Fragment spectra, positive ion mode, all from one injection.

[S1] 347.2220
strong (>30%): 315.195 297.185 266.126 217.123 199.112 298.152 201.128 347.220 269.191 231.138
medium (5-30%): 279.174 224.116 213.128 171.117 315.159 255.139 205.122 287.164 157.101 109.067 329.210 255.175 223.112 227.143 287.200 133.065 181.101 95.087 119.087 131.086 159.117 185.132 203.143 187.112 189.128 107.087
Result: Ion C21H31O4+, likely [M+H]+ of C21H30O4; structure open. Elutes at 10.2 min.
Peak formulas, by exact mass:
131.086 = C10H11+
133.065 = C9H9O+
157.101 = C12H13+ loss of C9H18O4
159.117 = C12H15+ loss of C9H16O4
171.117 = C13H15+ loss of C8H16O4
181.101 = C14H13+ loss of C7H18O4
185.132 = C14H17+ loss of C7H14O4
187.112 = C13H15O+ loss of C8H16O3
189.128 = C13H17O+ loss of C8H14O3
199.112 = C14H15O+ loss of C7H16O3
201.128 = C14H17O+ loss of C7H14O3
203.143 = C14H19O+ loss of C7H12O3
205.122 = C13H17O2+ loss of C8H14O2
213.128 = C15H17O+ loss of C6H14O3
217.123 = C14H17O2+ loss of C7H14O2
227.143 = C16H19O+ loss of C5H12O3
231.138 = C15H19O2+ loss of C6H12O2
255.175 = C18H23O+ loss of C3H8O3
269.191 = C19H25O+ loss of C2H6O3
279.174 = C20H23O+ loss of CH8O3
287.164 = C18H23O3+ loss of C3H8O
287.200 = C19H27O2+ loss of C2H4O2
297.185 = C20H25O2+ loss of CH6O2
315.195 = C20H27O3+ loss of CH4O
329.210 = C21H29O3+ loss of H2O
347.220 = C21H31O4+ precursor
Ranked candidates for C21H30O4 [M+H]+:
CCCCCC(=O)C=CC1=C(CC=CCCCC(=O)OC)C(=O)CC1 (in silico), p=0.10
CCCCCC(=O)C=CC1C(=O)C=CC1CC=CCCCC(=O)OC (in silico), p=0.03
none of these, p=0.87

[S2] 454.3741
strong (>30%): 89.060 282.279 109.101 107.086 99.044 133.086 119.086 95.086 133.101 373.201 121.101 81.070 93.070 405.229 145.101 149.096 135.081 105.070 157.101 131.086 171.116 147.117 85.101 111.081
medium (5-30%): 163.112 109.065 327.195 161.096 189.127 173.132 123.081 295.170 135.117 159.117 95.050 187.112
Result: Tentatively CCCCCCCCCCCOCCOCCOCCOCCOCCOCCO or a related isomer (C23H48O7, [M+NH4]+). Class: Organooxygen compounds. This scan alone may not settle the call. Elutes at 10.5 min.
Peak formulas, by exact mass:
81.070 = C6H9+
85.101 = C6H13+
89.060 = C4H9O2+
93.070 = C7H9+
95.050 = C6H7O+
95.086 = C7H11+
99.044 = C5H7O2+
105.070 = C8H9+
107.086 = C8H11+
109.065 = C7H9O+
109.101 = C8H13+
111.081 = C7H11O+
119.086 = C9H11+
121.101 = C9H13+
123.081 = C8H11O+
131.086 = C10H11+
133.086 = C6H13O3+
133.101 = C10H13+
135.081 = C9H11O+
135.117 = C10H15+
145.101 = C11H13+
147.117 = C11H15+
149.096 = C10H13O+
157.101 = C12H13+
159.117 = C12H15+
161.096 = C11H13O+
163.112 = C11H15O+
171.116 = C13H15+
173.132 = C13H17+
187.112 = C13H15O+
189.127 = C13H17O+
Ranked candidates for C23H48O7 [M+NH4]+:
CCCCCCCCCCCOCCOCCOCCOCCOCCOCCO, p=0.61
none of these, p=0.39

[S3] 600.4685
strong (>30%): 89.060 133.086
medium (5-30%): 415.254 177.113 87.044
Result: [M+NH4]+ of C30H62O10; probably Polidocanol, CCCCCCCCCCCCOCCOCCOCCOCCOCCOCCOCCOCCOCCO or a near isomer. Class: Organooxygen compounds. Elutes at 10.4 min.
Peak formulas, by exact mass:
87.044 = C4H7O2+
89.060 = C4H9O2+
133.086 = C6H13O3+
177.113 = C8H17O4+
415.254 = C18H39O10+ loss of C12H27N
Ranked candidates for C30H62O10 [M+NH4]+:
Polidocanol, CCCCCCCCCCCCOCCOCCOCCOCCOCCOCCOCCOCCOCCO, p=0.84
none of these, p=0.16

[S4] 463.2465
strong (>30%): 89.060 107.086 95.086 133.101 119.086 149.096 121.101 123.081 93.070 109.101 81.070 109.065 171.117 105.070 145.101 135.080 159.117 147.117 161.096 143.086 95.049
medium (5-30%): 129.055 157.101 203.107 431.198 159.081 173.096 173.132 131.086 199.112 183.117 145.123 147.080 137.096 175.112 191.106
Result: Ion C24H40KO6+, likely [M+K]+ of C24H40O6; structure open. Elutes at 10.2 min.
Peak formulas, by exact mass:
81.070 = C6H9+
93.070 = C7H9+
95.049 = C6H7O+
95.086 = C7H11+
105.070 = C8H9+
107.086 = C8H11+
109.065 = C7H9O+
109.101 = C8H13+
119.086 = C9H11+
121.101 = C9H13+
123.081 = C8H11O+
129.055 = C6H9O3+
131.086 = C10H11+
133.101 = C10H13+
135.080 = C9H11O+
137.096 = C9H13O+
143.086 = C11H11+
145.101 = C11H13+
145.123 = C8H17O2+
147.080 = C10H11O+
147.117 = C11H15+
149.096 = C10H13O+
157.101 = C12H13+
159.081 = C11H11O+
159.117 = C12H15+
161.096 = C11H13O+
171.117 = C13H15+
173.096 = C12H13O+
173.132 = C13H17+
175.112 = C12H15O+
183.117 = C14H15+
191.106 = C12H15O2+
199.112 = C14H15O+
203.107 = C13H15O2+

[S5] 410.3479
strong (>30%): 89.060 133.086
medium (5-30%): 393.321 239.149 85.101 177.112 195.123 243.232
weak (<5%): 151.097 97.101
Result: Tentatively 2-[2-[2-[2-(2-undecoxyethoxy)ethoxy]ethoxy]ethoxy]ethanol, CCCCCCCCCCCOCCOCCOCCOCCOCCO or a related isomer (C21H44O6, [M+NH4]+). Class: Organooxygen compounds. Elutes at 10.5 min.
Peak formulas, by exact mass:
85.101 = C6H13+
97.101 = C7H13+
151.097 = C6H15O4+
195.123 = C8H19O5+
239.149 = C10H23O6+ loss of C11H25N
393.321 = C21H45O6+ loss of NH3
Ranked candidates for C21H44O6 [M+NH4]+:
2-[2-[2-[2-(2-undecoxyethoxy)ethoxy]ethoxy]ethoxy]ethanol, CCCCCCCCCCCOCCOCCOCCOCCOCCO, p=0.65
CC(C)CCCCCCCCOCCOCCOCCOCCOCCO, p=0.05
none of these, p=0.30

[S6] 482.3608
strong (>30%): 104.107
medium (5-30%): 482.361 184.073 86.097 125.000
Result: Probably LPC O-16:0, C24H52NO6P, as [M+H]+. Elutes at 10.3 min.
Peak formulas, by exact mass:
86.097 = C5H12N+
104.107 = C5H14NO+
125.000 = C2H6O4P+
184.073 = C5H15NO4P+
482.361 = C24H53NO6P+ precursor

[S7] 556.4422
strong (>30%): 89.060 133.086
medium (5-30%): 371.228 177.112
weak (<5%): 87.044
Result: [M+NH4]+ of C28H58O9; probably Octaethylene glycol monododecyl ether, CCCCCCCCCCCCOCCOCCOCCOCCOCCOCCOCCOCCO or a near isomer. Class: Organooxygen compounds. Elutes at 10.4 min.
Peak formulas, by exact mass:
87.044 = C4H7O2+
89.060 = C4H9O2+
133.086 = C6H13O3+
177.112 = C8H17O4+
371.228 = C16H35O9+ loss of C12H27N
Ranked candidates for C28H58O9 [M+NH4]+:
Octaethylene glycol monododecyl ether, CCCCCCCCCCCCOCCOCCOCCOCCOCCOCCOCCOCCO, p=0.73
none of these, p=0.27

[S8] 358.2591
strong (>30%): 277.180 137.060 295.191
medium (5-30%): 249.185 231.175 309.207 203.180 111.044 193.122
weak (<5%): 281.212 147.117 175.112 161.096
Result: Tentatively COC(=O)CCCCCCCCCCC1(OC)OC(=O)C(C)=C1C or a related isomer (C19H32O5, [M+NH4]+). Elutes at 10.5 min.
Peak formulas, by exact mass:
111.044 = C6H7O2+
137.060 = C8H9O2+
147.117 = C11H15+
161.096 = C11H13O+ loss of C8H23NO4
175.112 = C12H15O+ loss of C7H21NO4
193.122 = C12H17O2+ loss of C7H19NO3
231.175 = C16H23O+ loss of C3H13NO4
249.185 = C16H25O2+ loss of C3H11NO3
277.180 = C17H25O3+ loss of C2H11NO2
281.212 = C17H29O3+ loss of C2H7NO2
295.191 = C17H27O4+ loss of C2H9NO
309.207 = C18H29O4+ loss of CH7NO
Ranked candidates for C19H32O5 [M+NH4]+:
COC(=O)CCCCCCCCCCC1(OC)OC(=O)C(C)=C1C, p=0.58
COC1(OC)CC(=O)C(CCCCCCCCCCO)=C(C)C1=O, p=0.04
none of these, p=0.38

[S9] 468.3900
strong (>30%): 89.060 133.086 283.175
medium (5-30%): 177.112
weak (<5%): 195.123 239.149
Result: Ion C24H54NO7+, likely [M+NH4]+ of C24H50O7; structure open. Class: Organooxygen compounds. Elutes at 10.5 min.
Peak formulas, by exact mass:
195.123 = C8H19O5+
239.149 = C10H23O6+
283.175 = C12H27O7+ loss of C12H27N
Ranked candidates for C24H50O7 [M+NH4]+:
Hexaethylene glycol monododecyl ether, CCCCCCCCCCCCOCCOCCOCCOCCOCCOCCO, p=0.29
CCCCCCCCCCC(C)OCCOCCOCCOCCOCCOCCO (in silico), p=0.05
none of these, p=0.66

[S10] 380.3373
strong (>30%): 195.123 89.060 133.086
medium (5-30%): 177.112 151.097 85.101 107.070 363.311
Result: Tentatively 3,6,9,12-Tetraoxatetracosan-1-ol, CCCCCCCCCCCCOCCOCCOCCOCCO or a related isomer (C20H42O5, [M+NH4]+). Class: Organooxygen compounds. Elutes at 10.5 min.
Peak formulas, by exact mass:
85.101 = C6H13+
107.070 = C4H11O3+
151.097 = C6H15O4+
195.123 = C8H19O5+ loss of C12H27N
363.311 = C20H43O5+ loss of NH3
Ranked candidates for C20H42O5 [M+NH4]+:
3,6,9,12-Tetraoxatetracosan-1-ol, CCCCCCCCCCCCOCCOCCOCCOCCO, p=0.68
2-[2-[2-(2-dodecan-2-yloxyethoxy)ethoxy]ethoxy]ethanol, CCCCCCCCCCC(C)OCCOCCOCCOCCO, p=0.09
2-[2-[2-(2-dodecan-3-yloxyethoxy)ethoxy]ethoxy]ethanol, CCCCCCCCCC(CC)OCCOCCOCCOCCO, p=0.06
none of these, p=0.17

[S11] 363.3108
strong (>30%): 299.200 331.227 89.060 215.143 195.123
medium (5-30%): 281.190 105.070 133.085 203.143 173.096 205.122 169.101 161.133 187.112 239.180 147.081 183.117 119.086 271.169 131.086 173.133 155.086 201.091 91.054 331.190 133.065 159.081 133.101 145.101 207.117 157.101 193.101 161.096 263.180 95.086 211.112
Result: Ion formula probably C20H43O5+. Another ion of the same compound would help confirm this. Elutes at 10.5 min.

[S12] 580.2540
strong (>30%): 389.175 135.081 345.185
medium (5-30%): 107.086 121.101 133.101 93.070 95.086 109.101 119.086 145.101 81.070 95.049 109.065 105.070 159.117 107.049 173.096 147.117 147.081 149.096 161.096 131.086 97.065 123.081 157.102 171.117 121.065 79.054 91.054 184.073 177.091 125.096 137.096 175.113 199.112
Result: Low-mass fragments fit 171.117 C13H15+, 161.096 C11H13O+, 159.117 C12H15+, 157.102 C12H13+, 149.096 C10H13O+, 147.117 C11H15+, 145.101 C11H13+, 137.096 C9H13O+, 135.081 C9H11O+, 133.101 C10H13+, 131.086 C10H11+, 125.096 C8H13O+, 123.081 C8H11O+, 121.101 C9H13+, 121.065 C8H9O+, 119.086 C9H11+, 109.101 C8H13+, 109.065 C7H9O+, 107.086 C8H11+, 107.049 C7H7O+, 105.070 C8H9+, 97.065 C6H9O+, 95.086 C7H11+, 95.049 C6H7O+, 93.070 C7H9+, 91.054 C7H7+, 81.070 C6H9+, 79.054 C6H7+. Tentative formulas, best first: C32H38NO9+ 0.47. Elutes at 10.3 min.

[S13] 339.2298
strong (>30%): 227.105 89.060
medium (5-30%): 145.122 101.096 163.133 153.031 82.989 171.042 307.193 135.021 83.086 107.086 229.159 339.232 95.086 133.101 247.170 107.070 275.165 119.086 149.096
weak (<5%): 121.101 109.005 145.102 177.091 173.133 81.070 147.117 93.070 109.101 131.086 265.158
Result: Ion formula probably C16H36O5P+. Class: Organooxygen compounds. Elutes at 10.3 min.
Peak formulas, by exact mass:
81.070 = C6H9+
82.989 = H4O3P+
83.086 = C6H11+
89.060 = C4H9O2+
93.070 = C7H9+
95.086 = C7H11+
101.096 = C6H13O+
107.086 = C8H11+
109.005 = C2H6O3P+
109.101 = C8H13+
119.086 = C9H11+
121.101 = C9H13+
131.086 = C10H11+
133.101 = C10H13+
135.021 = C4H8O3P+
145.122 = C8H17O2+ loss of C8H19O3P
147.117 = C11H15+ loss of C5H21O5P
149.096 = C10H13O+ loss of C6H23O4P
153.031 = C4H10O4P+ loss of C12H26O
171.042 = C4H12O5P+ loss of C12H24
173.133 = C13H17+ loss of C3H19O5P
227.105 = C8H20O5P+ loss of C8H16
339.232 = C16H36O5P+ precursor

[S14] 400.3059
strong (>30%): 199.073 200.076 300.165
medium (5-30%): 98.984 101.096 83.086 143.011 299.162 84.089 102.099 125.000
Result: Ion C22H42NO5+, likely [M+NH4]+ of C22H38O5; structure open. Some main peaks are unassigned, so the spectrum may be mixed. Elutes at 10.3 min.

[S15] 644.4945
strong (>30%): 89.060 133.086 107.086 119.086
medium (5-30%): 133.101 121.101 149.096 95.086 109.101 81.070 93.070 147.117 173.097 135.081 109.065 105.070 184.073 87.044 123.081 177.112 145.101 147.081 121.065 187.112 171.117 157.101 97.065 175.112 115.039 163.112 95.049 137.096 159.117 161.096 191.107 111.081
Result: Ion C32H70NO11+, likely [M+NH4]+ of C32H66O11; structure open. Elutes at 10.4 min.
Peak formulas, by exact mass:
81.070 = C6H9+
87.044 = C4H7O2+
89.060 = C4H9O2+
93.070 = C7H9+
95.049 = C6H7O+
95.086 = C7H11+
97.065 = C6H9O+
105.070 = C8H9+
107.086 = C8H11+
109.065 = C7H9O+
109.101 = C8H13+
111.081 = C7H11O+
115.039 = C5H7O3+
119.086 = C9H11+
121.065 = C8H9O+
121.101 = C9H13+
123.081 = C8H11O+
133.086 = C6H13O3+
133.101 = C10H13+
135.081 = C9H11O+
137.096 = C9H13O+
145.101 = C11H13+
147.081 = C10H11O+
147.117 = C11H15+
149.096 = C10H13O+
157.101 = C12H13+
159.117 = C12H15+
161.096 = C11H13O+
163.112 = C11H15O+
171.117 = C13H15+
173.097 = C12H13O+
175.112 = C12H15O+
177.112 = C8H17O4+
184.073 = C9H12O4+•
187.112 = C13H15O+
191.107 = C12H15O2+
Ranked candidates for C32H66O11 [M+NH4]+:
CCCCCCCCCCCCOCCOCCOCCOCCOCCOCCOCCOCCOCCOCCO, p=0.38
none of these, p=0.62

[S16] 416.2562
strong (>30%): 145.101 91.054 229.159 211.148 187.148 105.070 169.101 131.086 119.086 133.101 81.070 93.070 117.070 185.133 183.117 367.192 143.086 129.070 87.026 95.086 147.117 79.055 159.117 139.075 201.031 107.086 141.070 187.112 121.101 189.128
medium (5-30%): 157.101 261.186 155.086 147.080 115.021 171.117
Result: Low-mass fragments fit 171.117 C13H15+, 169.101 C13H13+, 159.117 C12H15+, 157.101 C12H13+, 155.086 C12H11+, 147.117 C11H15+, 145.101 C11H13+, 143.086 C11H11+, 141.070 C11H9+, 139.075 C8H11O2+, 133.101 C10H13+, 131.086 C10H11+, 129.070 C10H9+, 121.101 C9H13+, 119.086 C9H11+, 117.070 C9H9+, 107.086 C8H11+, 105.070 C8H9+, 95.086 C7H11+, 93.070 C7H9+, 91.054 C7H7+, 81.070 C6H9+, 79.055 C6H7+. Commonly read as 91.054 (benzyl or tropylium), though other structures fit. Tentative formulas, best first: C21H39NO5P+ 0.23. Elutes at 10.5 min.

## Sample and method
Source given for the study: Ocean Environmental Samples
MS platform: Q Exactive
Study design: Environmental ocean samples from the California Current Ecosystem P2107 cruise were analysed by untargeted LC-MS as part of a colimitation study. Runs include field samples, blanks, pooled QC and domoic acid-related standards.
Method: Q Exactive
Title: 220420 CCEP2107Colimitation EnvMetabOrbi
Tags: Ocean
Accession: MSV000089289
